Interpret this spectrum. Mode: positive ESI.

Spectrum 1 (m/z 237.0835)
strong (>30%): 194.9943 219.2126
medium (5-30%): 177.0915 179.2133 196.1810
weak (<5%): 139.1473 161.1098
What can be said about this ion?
Probably not a sample metabolite as such: calcium adduct ion, CaC8H21O3S+. A better scan would help confirm this. tR 35.9 min.

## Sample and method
Organism or sample type: Homo sapiens
Acquired on: LTQ Orbitrap Velos
Material: primary lung fibroblasts
Time: 0 h
Treatment: mock infection (no virus)
Method: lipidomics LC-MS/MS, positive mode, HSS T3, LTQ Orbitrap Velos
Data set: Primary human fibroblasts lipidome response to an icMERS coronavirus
